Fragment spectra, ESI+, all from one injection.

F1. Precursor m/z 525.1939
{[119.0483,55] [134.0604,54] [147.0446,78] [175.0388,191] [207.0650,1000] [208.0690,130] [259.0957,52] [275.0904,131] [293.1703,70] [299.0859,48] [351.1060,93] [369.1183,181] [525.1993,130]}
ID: Tentative composition C23H34NaO12+. A better scan would help confirm this. tR 3.0 min.
Peak formulas, by exact mass: 119.0483: C8H7O+ | 175.0388: C10H7O3+ | 207.0650: C11H11O4+ | 259.0957: C15H15O4+ | 275.0904: C15H15O5+ | 293.1703: C15H26NaO4+ | 351.1060: C17H19O8+ loss of C6H15NaO4
Structure candidates for C23H34O12 [M+Na]+, most likely first: C=CCc1cc(OC)c(OC2OC(COC3OC(C)C(O)C(O)C3O)C(O)C(O)C2O)c(OC)c1, p=12% | C=CCc1cc(OC)c(OC2OC(CO)C(O)C(O)C2OC2OC(C)C(O)C(O)C2O)c(OC)c1, p=3% | other, p=85%

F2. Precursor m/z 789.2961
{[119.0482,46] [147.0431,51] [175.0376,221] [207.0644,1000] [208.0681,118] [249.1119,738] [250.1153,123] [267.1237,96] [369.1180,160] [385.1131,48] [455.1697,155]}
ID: Ion C39H49O17+, likely [M+H]+ of C39H48O17; structure open. tR 3.4 min.

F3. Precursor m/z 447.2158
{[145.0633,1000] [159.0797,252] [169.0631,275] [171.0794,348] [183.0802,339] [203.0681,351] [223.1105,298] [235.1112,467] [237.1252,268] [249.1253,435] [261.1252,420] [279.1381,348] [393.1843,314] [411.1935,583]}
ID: Tentative composition C28H31O5+. tR 3.1 min.
Peak formulas, by exact mass: 145.0633: C10H9O+ | 159.0797: C11H11O+ | 169.0631: C12H9O+ | 171.0794: C12H11O+ | 183.0802: C13H11O+ | 223.1105: C16H15O+ | 235.1112: C17H15O+ | 237.1252: C17H17O+ | 249.1253: C18H17O+ loss of C10H14O4 | 261.1252: C19H17O+ loss of C9H14O4 | 411.1935: C28H27O3+ loss of 2 H2O

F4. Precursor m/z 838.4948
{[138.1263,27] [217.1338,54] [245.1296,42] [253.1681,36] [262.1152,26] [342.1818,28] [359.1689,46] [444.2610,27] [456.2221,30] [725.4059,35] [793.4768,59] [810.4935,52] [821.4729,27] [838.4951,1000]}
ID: No annotation. tR 3.9 min.

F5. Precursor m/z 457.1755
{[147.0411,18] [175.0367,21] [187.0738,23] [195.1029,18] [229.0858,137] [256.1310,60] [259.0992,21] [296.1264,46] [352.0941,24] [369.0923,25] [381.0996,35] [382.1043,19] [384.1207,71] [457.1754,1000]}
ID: Not annotated. tR 3.4 min.

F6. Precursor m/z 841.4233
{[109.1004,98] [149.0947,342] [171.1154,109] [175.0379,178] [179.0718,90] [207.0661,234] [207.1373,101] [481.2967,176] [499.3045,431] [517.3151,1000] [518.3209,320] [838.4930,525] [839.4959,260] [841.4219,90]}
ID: Mass differences fit C12H20O10 to 517.3151. Fragments with one fitting formula: 171.1154 C13H15+, 109.1004 C8H13+. tR 4.1 min.

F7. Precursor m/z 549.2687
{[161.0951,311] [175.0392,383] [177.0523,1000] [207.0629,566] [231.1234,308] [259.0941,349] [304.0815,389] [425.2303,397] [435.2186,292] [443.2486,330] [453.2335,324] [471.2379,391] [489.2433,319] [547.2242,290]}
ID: The ion is C29H41O10+. A better scan would help confirm this. tR 3.4 min.

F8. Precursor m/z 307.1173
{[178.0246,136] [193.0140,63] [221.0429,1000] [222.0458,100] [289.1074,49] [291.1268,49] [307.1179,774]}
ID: Candidate ion formulas, none certain: C16H19O6+ 0.87. The first would be C16H18O6 as [M+H]+. tR 4.0 min.

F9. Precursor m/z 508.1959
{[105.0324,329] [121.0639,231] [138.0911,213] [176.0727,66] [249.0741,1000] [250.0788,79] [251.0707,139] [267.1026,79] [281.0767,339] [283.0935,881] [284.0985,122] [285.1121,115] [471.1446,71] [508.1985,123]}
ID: Fragments with one fitting formula: 138.0911 C8H12NO+, 121.0639 C8H9O+. tR 4.0 min.

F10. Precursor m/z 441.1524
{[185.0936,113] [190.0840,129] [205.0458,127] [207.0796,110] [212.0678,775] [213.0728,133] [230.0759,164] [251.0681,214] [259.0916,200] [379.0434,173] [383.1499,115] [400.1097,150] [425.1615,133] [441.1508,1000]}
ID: No confident match or formula. tR 3.5 min.

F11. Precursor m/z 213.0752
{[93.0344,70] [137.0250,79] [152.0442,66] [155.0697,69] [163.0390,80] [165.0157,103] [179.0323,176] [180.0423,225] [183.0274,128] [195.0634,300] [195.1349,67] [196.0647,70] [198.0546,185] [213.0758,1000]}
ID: The ion is C10H13O5+. tR 3.5 min.

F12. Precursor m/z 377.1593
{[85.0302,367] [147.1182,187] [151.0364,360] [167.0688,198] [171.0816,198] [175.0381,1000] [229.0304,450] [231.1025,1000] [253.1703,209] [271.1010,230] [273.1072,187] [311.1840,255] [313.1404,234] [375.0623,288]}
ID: Tentative composition C20H25O7+. A better scan would help confirm this. Much of the strong signal is not assigned to this ion. tR 2.8 min.

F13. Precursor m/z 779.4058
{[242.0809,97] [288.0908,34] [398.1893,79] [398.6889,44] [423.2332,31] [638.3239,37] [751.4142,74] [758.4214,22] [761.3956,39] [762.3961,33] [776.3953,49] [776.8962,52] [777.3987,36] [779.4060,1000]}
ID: Tentative composition C37H56N8NaO9+. This ion alone may not settle the call. tR 4.2 min.
Peak formulas, by exact mass: 242.0809: C15H11N2Na+• | 638.3239: C30H45N7NaO7+ loss of C7H11NO2

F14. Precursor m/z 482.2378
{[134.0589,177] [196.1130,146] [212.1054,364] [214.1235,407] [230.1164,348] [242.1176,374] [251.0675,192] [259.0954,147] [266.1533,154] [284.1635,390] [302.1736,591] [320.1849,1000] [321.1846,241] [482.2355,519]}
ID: Ion C24H36NO9+, likely [M+H]+ of C24H35NO9; structure open. tR 2.9 min.
Peak formulas, by exact mass: 134.0589: C8H8NO+ | 212.1054: C14H14NO+ | 230.1164: C14H16NO2+ | 259.0954: C15H15O4+ | 284.1635: C18H22NO2+ loss of C6H14O7 | 302.1736: C18H24NO3+ loss of C6H12O6 | 320.1849: C18H26NO4+ loss of C6H10O5 | 482.2355: C24H36NO9+ precursor

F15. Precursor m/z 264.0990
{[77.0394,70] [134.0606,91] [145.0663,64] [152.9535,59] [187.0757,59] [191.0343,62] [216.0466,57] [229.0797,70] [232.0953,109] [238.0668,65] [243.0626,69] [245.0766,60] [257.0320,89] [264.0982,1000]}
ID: The ion is C15H15NNaO2+. This ion alone may not settle the call. tR 3.3 min.

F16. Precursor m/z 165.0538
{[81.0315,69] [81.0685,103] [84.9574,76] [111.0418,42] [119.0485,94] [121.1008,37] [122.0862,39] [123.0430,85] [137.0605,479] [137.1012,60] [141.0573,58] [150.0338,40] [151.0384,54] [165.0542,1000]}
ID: The ion is C9H9O3+. This ion alone may not settle the call. tR 3.3 min.

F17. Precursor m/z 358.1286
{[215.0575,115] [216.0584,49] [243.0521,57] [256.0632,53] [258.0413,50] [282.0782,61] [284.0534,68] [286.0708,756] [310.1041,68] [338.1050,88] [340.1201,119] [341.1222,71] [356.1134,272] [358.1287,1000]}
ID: Tentative composition C19H20NO6+. A better scan would help confirm this. tR 4.3 min.

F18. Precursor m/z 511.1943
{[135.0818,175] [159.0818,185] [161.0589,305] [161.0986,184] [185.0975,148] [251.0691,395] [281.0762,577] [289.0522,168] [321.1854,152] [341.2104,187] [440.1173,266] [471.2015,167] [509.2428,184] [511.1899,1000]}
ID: Tentative composition C26H32NaO9+. A better scan would help confirm this. tR 4.3 min.

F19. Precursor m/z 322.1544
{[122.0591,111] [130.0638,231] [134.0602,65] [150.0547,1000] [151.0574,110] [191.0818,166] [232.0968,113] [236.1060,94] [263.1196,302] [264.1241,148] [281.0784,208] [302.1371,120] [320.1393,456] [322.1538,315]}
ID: Ion C19H20N3O2+, likely [M+H]+ of C19H19N3O2; structure open. A better scan would help confirm this. tR 4.1 min.
Peak formulas, by exact mass: 122.0591: C7H8NO+ | 130.0638: C9H8N+ loss of C10H12N2O2 | 134.0602: C8H8NO+ loss of C11H12N2O | 150.0547: C8H8NO2+ loss of C11H12N2 | 236.1060: C16H14NO+ loss of C3H6N2O | 322.1538: C19H20N3O2+ precursor

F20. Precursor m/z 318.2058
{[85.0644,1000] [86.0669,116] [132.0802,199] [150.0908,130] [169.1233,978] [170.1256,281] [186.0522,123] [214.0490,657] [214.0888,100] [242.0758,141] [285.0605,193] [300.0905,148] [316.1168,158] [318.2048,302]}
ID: Tentative composition C19H28NO3+. tR 4.1 min.

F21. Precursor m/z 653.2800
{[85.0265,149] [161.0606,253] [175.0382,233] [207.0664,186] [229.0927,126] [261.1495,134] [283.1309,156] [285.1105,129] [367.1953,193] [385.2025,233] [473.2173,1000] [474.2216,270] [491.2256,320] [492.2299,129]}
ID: Mass differences fit C6H10O5 to 491.2256, C6H12O6 to 473.2173. tR 3.8 min.

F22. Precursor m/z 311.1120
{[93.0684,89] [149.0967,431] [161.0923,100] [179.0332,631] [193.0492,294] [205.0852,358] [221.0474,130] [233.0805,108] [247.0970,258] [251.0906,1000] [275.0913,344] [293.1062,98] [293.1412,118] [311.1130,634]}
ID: Mass differences fit 2 H2O to 275.0913, C2H4O2 to 251.0906. tR 2.7 min.

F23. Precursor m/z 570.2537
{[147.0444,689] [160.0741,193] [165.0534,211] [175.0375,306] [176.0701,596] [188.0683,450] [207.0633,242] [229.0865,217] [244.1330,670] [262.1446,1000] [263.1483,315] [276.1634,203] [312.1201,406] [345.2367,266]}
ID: Tentative composition C27H40NO12+. A better scan would help confirm this. tR 3.3 min.

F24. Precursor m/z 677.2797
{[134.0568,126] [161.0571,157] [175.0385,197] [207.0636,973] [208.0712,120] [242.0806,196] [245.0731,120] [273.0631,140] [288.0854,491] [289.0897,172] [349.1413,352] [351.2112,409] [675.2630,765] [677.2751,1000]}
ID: Candidate ion formulas, none certain: C35H41N4O10+ 0.10. tR 4.2 min.

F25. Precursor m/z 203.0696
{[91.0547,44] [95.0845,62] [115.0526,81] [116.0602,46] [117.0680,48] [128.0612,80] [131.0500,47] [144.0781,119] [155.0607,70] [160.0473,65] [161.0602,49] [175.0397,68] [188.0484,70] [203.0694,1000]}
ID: Tentative composition C12H11O3+. tR 2.7 min.

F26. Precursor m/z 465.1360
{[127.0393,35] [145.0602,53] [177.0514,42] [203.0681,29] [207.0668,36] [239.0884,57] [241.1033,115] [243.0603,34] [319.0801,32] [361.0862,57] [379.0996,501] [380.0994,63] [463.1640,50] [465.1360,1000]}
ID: Tentative composition C20H26NaO11+. tR 2.8 min.
Peak formulas, by exact mass: 127.0393: C6H7O3+ | 177.0514: C8H10NaO3+ | 239.0884: C10H16NaO5+ | 241.1033: C10H18NaO5+ | 319.0801: C16H15O7+ loss of C4H11NaO4 | 361.0862: C16H18NaO8+ loss of C4H8O3 | 379.0996: C18H19O9+ loss of C2H7NaO2 | 465.1360: C20H26NaO11+ precursor
Structure candidates for C20H26O11 [M+Na]+, most likely first: COc1cc(C=CC(=O)OCC2OC(OC(C)(C)C(=O)O)C(O)C(O)C2O)ccc1O, p=14% | Regaloside B, CC(=O)OCC(COC(=O)C=Cc1ccc(O)cc1)OC1OC(CO)C(O)C(O)C1O, p=12% | other, p=74%

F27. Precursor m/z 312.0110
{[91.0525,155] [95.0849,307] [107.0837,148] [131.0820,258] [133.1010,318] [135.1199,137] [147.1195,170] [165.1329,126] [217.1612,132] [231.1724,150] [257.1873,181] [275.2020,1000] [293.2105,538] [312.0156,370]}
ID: Fragments with one fitting formula: 95.0849 C7H11+. tR 4.1 min.

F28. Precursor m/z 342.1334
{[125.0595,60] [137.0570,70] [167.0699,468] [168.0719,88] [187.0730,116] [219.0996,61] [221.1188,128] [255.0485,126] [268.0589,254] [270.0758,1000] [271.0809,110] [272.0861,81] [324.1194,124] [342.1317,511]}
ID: Tentative composition C19H20NO5+. tR 2.9 min.

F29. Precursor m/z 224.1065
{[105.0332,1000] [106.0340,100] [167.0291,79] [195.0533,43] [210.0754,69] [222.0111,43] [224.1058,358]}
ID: Tentative composition C15H14NO+. A better scan would help confirm this. tR 3.3 min.
Peak formulas, by exact mass: 105.0332: C7H5O+ loss of C8H9N | 224.1058: C15H14NO+ precursor

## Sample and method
Organism: Citrus sinensis
MS platform: maXis 4G
Preparation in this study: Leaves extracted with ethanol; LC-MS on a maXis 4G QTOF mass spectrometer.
Extract: ethanol
Method: maXis 4G LC-MS
Material: leaf
Title: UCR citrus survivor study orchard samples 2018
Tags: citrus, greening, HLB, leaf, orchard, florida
